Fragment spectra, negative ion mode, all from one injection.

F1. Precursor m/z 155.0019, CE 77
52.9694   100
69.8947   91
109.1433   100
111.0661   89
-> Tentative composition C3H7O5S-. This scan alone may not settle the call. tR 668 s.

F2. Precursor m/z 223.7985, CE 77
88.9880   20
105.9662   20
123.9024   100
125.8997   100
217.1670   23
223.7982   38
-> Likely inorganic or metal-containing ion. This scan alone may not settle the call. tR 668 s.

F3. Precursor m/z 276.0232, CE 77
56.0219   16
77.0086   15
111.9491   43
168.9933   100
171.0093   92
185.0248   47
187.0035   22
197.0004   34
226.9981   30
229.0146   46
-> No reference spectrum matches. Tentative formulas, best first: C14H8ClFNO2- (score 0.18, explains 42%). tR 669 s.

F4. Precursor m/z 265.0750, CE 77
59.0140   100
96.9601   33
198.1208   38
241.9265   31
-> Tentative composition C10H17O6S-. tR 669 s.
Peak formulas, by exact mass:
  96.9601 HO4S- (loss of C10H16O2)
  59.0140 C2H3O2-

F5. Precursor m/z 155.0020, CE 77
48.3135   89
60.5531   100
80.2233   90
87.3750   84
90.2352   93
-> Tentative composition C3H7O5S-. This scan alone may not settle the call. Some main peaks are unassigned, so the spectrum may be mixed. tR 672 s.

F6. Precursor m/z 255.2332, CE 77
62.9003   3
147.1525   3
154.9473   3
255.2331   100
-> Composition C16H31O2-; not identified further. tR 670 s.

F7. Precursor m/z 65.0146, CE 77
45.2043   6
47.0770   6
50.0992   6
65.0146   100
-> Composition C3HN2-; not identified further. This scan alone may not settle the call. tR 670 s.

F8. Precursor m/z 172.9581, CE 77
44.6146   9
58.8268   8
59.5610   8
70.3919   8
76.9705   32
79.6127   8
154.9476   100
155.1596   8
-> Tentative composition C2H5O5S2-. This scan alone may not settle the call. tR 671 s.
Peak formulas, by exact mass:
  154.9476 C2H3O4S2- (loss of H2O)
  76.9705 CHO2S- (loss of CH4O3S)

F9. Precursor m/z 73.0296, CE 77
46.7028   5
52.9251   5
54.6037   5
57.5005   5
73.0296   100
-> Tentative composition C3H5O2-. This scan alone may not settle the call. tR 670 s.

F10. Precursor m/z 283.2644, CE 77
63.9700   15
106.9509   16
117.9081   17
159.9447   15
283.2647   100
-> Composition C18H35O2-; not identified further. tR 671 s.

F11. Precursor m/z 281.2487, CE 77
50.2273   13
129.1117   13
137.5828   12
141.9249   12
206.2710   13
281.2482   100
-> Composition C18H33O2-; not identified further. This scan alone may not settle the call. tR 669 s.

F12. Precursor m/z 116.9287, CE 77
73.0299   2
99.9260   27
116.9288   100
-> Likely inorganic or metal-containing ion. tR 672 s.

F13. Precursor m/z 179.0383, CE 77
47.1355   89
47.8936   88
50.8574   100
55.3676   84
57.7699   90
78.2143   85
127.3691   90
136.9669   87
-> Tentative composition C6H11O4S-. This ion alone may not settle the call. Some main peaks are unassigned, so the spectrum may be mixed. tR 671 s.

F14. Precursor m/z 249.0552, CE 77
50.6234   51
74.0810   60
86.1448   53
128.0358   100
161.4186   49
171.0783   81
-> [M-H]- of C8H14N2O5S; probably gamma-Glutamylcysteine, NC(CCC(=O)NC(CS)C(=O)O)C(=O)O or a near isomer. Some main peaks are unassigned, so the spectrum may be mixed. tR 669 s.

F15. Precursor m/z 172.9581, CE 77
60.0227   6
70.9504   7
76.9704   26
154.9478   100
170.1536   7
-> Tentative composition C2H5O5S2-. This scan alone may not settle the call. tR 667 s.
Peak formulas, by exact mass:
  154.9478 C2H3O4S2- (loss of H2O)
  76.9704 CHO2S- (loss of CH4O3S)

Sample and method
Organism: Escherichia coli
Mass spectrometer: Thermo Orbitrap Exploris 240
Material: bacterial cell pellet
Treatment: untreated growth control
Time: 4 h
Strain: clinical isolate
Study: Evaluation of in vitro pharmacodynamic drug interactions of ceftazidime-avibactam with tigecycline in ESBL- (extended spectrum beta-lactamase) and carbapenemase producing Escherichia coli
